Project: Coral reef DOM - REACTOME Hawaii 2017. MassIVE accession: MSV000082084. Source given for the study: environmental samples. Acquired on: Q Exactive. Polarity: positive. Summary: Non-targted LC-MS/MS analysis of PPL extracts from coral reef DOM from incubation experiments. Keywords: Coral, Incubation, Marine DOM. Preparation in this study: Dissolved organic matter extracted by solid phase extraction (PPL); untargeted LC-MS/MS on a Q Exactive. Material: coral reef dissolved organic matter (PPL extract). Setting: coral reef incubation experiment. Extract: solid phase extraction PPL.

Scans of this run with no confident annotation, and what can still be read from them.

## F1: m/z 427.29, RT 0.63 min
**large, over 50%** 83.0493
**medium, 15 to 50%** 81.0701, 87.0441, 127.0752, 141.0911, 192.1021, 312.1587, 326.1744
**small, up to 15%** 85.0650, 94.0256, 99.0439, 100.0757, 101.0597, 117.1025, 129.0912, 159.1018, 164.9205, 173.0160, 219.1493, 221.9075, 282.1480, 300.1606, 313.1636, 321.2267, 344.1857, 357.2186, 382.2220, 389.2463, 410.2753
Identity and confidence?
Small ions: 159.1018 C8H15O3+, 141.0911 C8H13O2+, 129.0912 C7H13O2+, 127.0752 C7H11O2+, 101.0597 C5H9O2+, 100.0757 C5H10NO+, 99.0439 C5H7O2+, 87.0441 C4H7O2+, 83.0493 C5H7O+, 81.0701 C6H9+. No formula scored well. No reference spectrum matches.

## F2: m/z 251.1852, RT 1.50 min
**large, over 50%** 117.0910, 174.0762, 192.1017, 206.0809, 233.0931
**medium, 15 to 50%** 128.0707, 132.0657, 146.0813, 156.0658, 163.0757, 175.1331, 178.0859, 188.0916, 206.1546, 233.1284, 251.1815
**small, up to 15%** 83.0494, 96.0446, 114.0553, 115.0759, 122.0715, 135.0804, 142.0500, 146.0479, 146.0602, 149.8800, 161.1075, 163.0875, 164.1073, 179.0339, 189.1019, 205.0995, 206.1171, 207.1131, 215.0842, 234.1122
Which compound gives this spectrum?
Small ions: 164.1073 C10H14NO+, 161.1075 C10H13N2+, 122.0715 C6H8N3+, 117.0910 C6H13O2+, 96.0446 C5H6NO+. No formula scored well. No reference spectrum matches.

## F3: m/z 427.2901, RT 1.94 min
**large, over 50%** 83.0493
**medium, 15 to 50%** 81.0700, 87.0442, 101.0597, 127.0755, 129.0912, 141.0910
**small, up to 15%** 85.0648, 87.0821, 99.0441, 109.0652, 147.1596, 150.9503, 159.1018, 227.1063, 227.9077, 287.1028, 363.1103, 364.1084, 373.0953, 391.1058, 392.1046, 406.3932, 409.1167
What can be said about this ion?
Small ions: 159.1018 C8H15O3+, 141.0910 C8H13O2+, 129.0912 C7H13O2+, 127.0755 C7H11O2+, 101.0597 C5H9O2+, 99.0441 C5H7O2+, 87.0442 C4H7O2+, 83.0493 C5H7O+, 81.0700 C6H9+. No formula scored well. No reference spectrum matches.

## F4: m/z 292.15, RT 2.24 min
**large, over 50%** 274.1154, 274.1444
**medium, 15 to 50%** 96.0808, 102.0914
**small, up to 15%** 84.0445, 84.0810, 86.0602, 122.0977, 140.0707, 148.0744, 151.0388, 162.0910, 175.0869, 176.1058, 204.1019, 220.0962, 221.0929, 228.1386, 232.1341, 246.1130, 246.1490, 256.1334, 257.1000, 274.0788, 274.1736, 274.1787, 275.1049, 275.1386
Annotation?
Small ions: 140.0707 C7H10NO2+, 102.0914 C5H12NO+, 96.0808 C6H10N+, 86.0602 C4H8NO+, 84.0810 C5H10N+, 84.0445 C4H6NO+. No formula scored well. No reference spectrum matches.

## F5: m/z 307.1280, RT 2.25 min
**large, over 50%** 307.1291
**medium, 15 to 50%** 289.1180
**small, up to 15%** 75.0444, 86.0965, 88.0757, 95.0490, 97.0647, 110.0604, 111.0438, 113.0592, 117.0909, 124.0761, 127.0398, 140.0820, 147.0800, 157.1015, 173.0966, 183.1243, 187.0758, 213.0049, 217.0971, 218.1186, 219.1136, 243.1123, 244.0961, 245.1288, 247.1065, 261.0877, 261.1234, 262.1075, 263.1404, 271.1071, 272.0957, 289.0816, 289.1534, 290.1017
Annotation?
Small ions: 140.0820 C6H10N3O+, 124.0761 C7H10NO+, 117.0909 C6H13O2+, 111.0438 C6H7O2+, 110.0604 C6H8NO+, 97.0647 C6H9O+, 95.0490 C6H7O+, 88.0757 C4H10NO+, 75.0444 C3H7O2+. No formula scored well. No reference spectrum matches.

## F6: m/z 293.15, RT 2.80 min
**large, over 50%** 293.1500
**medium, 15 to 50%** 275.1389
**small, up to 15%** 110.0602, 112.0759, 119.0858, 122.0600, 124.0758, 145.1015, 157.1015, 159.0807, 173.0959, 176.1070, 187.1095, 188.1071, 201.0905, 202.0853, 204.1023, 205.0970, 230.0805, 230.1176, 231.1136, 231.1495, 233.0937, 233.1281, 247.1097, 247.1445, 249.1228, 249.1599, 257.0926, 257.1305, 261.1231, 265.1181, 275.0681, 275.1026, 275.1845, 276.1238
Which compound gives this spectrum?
Small ions: 157.1015 C12H13+, 122.0600 C7H8NO+, 110.0602 C6H8NO+. No formula scored well. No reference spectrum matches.

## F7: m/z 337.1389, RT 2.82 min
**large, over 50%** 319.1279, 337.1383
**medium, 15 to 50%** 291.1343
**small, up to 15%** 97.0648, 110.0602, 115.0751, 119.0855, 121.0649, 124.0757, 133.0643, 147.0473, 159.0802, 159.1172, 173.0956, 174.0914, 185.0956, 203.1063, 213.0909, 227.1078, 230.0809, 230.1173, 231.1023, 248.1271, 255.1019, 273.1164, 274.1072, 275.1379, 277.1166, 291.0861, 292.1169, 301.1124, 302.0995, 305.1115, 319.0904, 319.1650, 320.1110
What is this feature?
Small ions: 159.1172 C12H15+, 124.0757 C7H10NO+, 121.0649 C8H9O+, 119.0855 C9H11+, 115.0751 C6H11O2+, 110.0602 C6H8NO+, 97.0648 C6H9O+. No formula scored well. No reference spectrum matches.

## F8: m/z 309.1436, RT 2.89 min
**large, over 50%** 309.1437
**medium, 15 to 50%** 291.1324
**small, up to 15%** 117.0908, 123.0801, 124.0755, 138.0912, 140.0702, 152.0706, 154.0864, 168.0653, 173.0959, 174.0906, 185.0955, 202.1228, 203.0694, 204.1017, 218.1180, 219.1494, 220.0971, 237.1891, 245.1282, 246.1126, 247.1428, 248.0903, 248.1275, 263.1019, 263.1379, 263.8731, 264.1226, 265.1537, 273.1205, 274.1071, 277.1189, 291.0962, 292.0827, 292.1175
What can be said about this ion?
Small ions: 168.0653 C8H10NO3+, 154.0864 C8H12NO2+, 152.0706 C8H10NO2+, 138.0912 C8H12NO+, 124.0755 C7H10NO+, 123.0801 C8H11O+, 117.0908 C6H13O2+. No formula scored well. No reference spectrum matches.

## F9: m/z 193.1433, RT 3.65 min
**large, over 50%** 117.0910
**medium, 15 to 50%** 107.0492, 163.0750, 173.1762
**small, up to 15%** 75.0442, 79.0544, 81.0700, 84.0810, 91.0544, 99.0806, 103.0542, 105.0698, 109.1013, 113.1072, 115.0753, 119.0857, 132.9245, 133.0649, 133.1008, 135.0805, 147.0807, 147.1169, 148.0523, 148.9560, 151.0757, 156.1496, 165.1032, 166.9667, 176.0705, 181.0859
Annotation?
Small ions: 156.1496 C8H18N3+, 117.0910 C6H13O2+, 113.1072 C6H13N2+. No formula scored well. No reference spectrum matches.

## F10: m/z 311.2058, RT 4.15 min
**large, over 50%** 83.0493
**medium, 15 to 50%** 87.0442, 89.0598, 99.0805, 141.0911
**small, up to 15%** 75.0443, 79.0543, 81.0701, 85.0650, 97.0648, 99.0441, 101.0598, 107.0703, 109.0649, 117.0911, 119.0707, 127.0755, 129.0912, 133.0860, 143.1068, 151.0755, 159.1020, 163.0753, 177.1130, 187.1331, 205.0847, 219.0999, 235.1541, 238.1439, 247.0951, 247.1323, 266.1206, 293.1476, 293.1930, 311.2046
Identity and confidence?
Small ions: 143.1068 C8H15O2+, 141.0911 C8H13O2+, 133.0860 C6H13O3+, 129.0912 C7H13O2+, 127.0755 C7H11O2+, 101.0598 C5H9O2+, 99.0805 C6H11O+, 89.0598 C4H9O2+, 87.0442 C4H7O2+, 85.0650 C5H9O+, 83.0493 C5H7O+, 81.0701 C6H9+. Commonly read as 89.0598 (polyethylene glycol unit), though other structures fit. No formula scored well. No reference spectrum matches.

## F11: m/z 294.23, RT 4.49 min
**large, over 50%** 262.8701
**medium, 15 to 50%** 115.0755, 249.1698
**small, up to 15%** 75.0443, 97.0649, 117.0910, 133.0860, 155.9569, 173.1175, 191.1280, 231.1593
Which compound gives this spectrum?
Small ions: 75.0443 C3H7O2+. No formula scored well. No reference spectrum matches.

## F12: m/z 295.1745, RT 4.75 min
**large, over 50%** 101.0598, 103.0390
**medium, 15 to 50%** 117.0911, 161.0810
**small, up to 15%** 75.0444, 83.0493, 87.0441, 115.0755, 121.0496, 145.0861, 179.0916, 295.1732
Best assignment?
Small ions: 161.0810 C7H13O4+, 121.0496 C4H9O4+, 117.0911 C6H13O2+, 103.0390 C4H7O3+, 101.0598 C5H9O2+, 83.0493 C5H7O+, 75.0444 C3H7O2+. No formula scored well. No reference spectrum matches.

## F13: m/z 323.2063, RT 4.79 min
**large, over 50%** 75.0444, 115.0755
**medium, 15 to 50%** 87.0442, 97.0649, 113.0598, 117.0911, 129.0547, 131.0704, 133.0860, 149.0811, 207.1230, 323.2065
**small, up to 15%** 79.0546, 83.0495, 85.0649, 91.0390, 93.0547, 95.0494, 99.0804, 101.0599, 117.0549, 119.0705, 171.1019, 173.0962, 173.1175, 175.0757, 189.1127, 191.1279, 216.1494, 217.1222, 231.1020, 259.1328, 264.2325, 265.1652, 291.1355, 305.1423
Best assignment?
Small ions: 173.1175 C9H17O3+, 149.0811 C6H13O4+, 133.0860 C6H13O3+, 131.0704 C6H11O3+, 119.0705 C5H11O3+, 117.0911 C6H13O2+, 115.0755 C6H11O2+, 113.0598 C6H9O2+, 101.0599 C5H9O2+, 99.0804 C6H11O+, 97.0649 C6H9O+, 93.0547 C3H9O3+, 87.0442 C4H7O2+, 85.0649 C5H9O+, 83.0495 C5H7O+, 75.0444 C3H7O2+. Commonly read as 133.0860 (polyethylene glycol unit), though other structures fit. No formula scored well. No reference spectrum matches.

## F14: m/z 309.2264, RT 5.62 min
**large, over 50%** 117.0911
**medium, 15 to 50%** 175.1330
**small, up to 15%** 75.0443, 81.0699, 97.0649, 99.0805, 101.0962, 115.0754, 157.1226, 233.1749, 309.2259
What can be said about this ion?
Small ions: 117.0911 C6H13O2+, 99.0805 C6H11O+. No formula scored well. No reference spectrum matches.

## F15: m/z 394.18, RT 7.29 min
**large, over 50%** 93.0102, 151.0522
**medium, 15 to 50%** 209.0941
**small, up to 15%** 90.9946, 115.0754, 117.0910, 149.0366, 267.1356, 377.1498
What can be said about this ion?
No formula scored well. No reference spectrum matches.

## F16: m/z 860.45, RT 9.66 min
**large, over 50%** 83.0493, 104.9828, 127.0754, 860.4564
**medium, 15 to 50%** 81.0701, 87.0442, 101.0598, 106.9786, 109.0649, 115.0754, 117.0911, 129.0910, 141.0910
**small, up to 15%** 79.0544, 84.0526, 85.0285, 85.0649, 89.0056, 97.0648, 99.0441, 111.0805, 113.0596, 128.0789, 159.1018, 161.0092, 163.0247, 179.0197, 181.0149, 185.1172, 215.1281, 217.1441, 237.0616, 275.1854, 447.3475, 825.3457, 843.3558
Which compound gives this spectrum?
Small ions: 159.1018 C8H15O3+, 141.0910 C8H13O2+, 129.0910 C7H13O2+, 127.0754 C7H11O2+, 117.0911 C6H13O2+, 115.0754 C6H11O2+, 113.0596 C6H9O2+, 111.0805 C7H11O+, 109.0649 C7H9O+, 101.0598 C5H9O2+, 99.0441 C5H7O2+, 97.0648 C6H9O+, 87.0442 C4H7O2+, 85.0649 C5H9O+, 85.0285 C4H5O2+, 83.0493 C5H7O+, 81.0701 C6H9+, 79.0544 C6H7+. No formula scored well. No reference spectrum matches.
